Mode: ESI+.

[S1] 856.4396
w (up to 15%): 186.1219, 214.1169 [C9H16N3O3+], 247.1242, 256.1271, 285.1251, 369.2110, 398.2033, 497.2380, 497.2790, 593.2961, 610.3203, 611.3209, 625.3234, 645.3409, 709.3878, 710.3863
m (15 to 50%): 284.1209, 397.2065, 496.2728, 644.3324, 856.4402 [C37H62N9O14+ (precursor)]
s (over 50%): 643.3289
Result: C37H62N9O14+; most likely C37H61N9O14 as [M+H]+. No structure assigned. It comes off at 3.3 min.
Possible structures for C37H61N9O14 [M+H]+ (probability): 7% CCC(C)C(NC(=O)C(CCC(=O)O)NC(=O)CNC(=O)C1CCCN1C(=O)C(NC(=O)C(N)CC(N)=O)C(C)C)C(=O)NC(C(=O)NC(CCC(=O)O)C(=O)O)C(C)C (in silico); 4% CC(C)CC(NC(=O)C(CCC(=O)O)NC(=O)CNC(=O)C1CCCN1C(=O)C(NC(=O)C(N)CC(N)=O)C(C)C)C(=O)NC(C(=O)NC(CCC(=O)O)C(=O)O)C(C)C (in silico); 89% something else

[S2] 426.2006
w (up to 15%): 84.0439, 103.0501, 110.0739, 116.0700 [C5H10NO2+], 121.0812, 127.0856 [C6H11N2O+], 129.0980, 130.0497, 137.0761, 141.1037, 148.0614, 169.0966 [C8H13N2O2+], 186.1250 [C13H16N+], 187.0667, 215.1372 [C10H19N2O3+], 256.1295, 283.1421 [C17H19N2O2+], 369.2128
m (15 to 50%): 155.0791 [C7H11N2O2+], 284.1222 [C12H18N3O5+]
s (over 50%): 120.0793 [C8H10N+], 136.0741 [C8H10NO+]
Result: [M+H]+ of C23H27N3O5; a weak lead is Phe-Tyr-Pro, NC(Cc1ccccc1)C(=O)NC(Cc1ccc(O)cc1)C(=O)N1CCCC1C(=O)O or something close to it. Class: Carboxylic acids and derivatives. It comes off at 3.3 min.
Possible structures for C23H27N3O5 [M+H]+ (probability): 61% Phe-Tyr-Pro, NC(Cc1ccccc1)C(=O)NC(Cc1ccc(O)cc1)C(=O)N1CCCC1C(=O)O; 9% Tyr-Phe-Pro, NC(Cc1ccc(O)cc1)C(=O)NC(Cc1ccccc1)C(=O)N1CCCC1C(=O)O; 30% something else

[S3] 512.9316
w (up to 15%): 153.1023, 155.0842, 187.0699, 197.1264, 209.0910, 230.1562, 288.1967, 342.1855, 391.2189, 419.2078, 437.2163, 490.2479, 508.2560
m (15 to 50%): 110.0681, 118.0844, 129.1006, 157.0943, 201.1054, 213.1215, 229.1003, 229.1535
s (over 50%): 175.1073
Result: Fragments with one fitting formula: 118.0844 C5H12NO2+. It comes off at 3.3 min.

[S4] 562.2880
w (up to 15%): 84.0423, 86.0943 [C5H12N+], 104.0484 [C7H6N+], 157.1298, 171.0740, 186.0904, 197.1254, 215.1353, 217.0836, 226.1148, 230.1530, 235.1189, 239.1111, 243.1222, 244.1267 [C10H18N3O4+], 245.0655, 263.1397, 360.1933
m (15 to 50%): 175.1082, 185.0880, 203.1027 [C8H15N2O4+]
s (over 50%): 229.1525 [C11H21N2O3+]
Result: C24H44N5O8S+; most likely C24H43N5O8S as [M+H]+. No structure assigned. It comes off at 3.4 min.

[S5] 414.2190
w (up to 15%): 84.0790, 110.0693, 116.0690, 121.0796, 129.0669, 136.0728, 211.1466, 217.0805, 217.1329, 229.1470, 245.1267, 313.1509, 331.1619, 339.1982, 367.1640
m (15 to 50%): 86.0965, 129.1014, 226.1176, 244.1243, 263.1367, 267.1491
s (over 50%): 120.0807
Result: Fragments with one fitting formula: 116.0690 C5H10NO2+, 86.0965 C5H12N+, 84.0790 C5H10N+. It comes off at 3.4 min.

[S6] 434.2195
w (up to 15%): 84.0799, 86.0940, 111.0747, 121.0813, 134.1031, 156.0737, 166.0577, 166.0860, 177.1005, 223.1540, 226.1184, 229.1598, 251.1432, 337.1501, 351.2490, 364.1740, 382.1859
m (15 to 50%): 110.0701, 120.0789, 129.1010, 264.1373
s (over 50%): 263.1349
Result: Fragments with one fitting formula: 86.0940 C5H12N+, 84.0799 C5H10N+. It comes off at 3.4 min.

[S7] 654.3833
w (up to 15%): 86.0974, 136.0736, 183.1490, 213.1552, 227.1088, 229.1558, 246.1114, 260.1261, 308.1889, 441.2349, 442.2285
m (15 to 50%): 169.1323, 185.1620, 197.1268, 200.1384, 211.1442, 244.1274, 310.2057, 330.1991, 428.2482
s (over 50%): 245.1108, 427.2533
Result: Tentative composition C31H53N6O9+. The selected precursor is its M+1 isotope peak. It comes off at 3.4 min.

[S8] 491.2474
w (up to 15%): 86.0945 [C5H12N+], 102.0548 [C4H8NO2+], 110.0694, 116.0701 [C5H10NO2+], 120.0800 [C8H10N+], 129.1002 [C6H13N2O+], 136.0737 [C8H10NO+], 140.0693, 166.0841 [C9H12NO2+], 181.0955 [C9H13N2O2+], 185.1654 [C10H21N2O+], 202.1270, 203.1029, 209.0909 [C10H13N2O3+], 217.0809 [C8H13N2O5+], 217.1324, 229.1177 [C10H17N2O4+], 229.1536 [C11H21N2O3+], 245.0766, 264.1408
m (15 to 50%): 201.1228 [C9H17N2O3+]
s (over 50%): 263.1393
Result: Tentative composition C24H35N4O7+. It comes off at 3.4 min.

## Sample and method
Organism: Mus musculus
Mass spectrometer: maXis
Preparation in this study: Fecal cultures exposed to bile acid conjugates, extracted, and analysed by LC-MS/MS on a Bruker maXis qTOF.
Sample metadata: treatment: Ile-conjugated bile acid; material: fecal culture; dose: 50 uM; method: LC-MS maXis
Study: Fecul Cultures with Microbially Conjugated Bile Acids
Keywords: Bile acid
Repository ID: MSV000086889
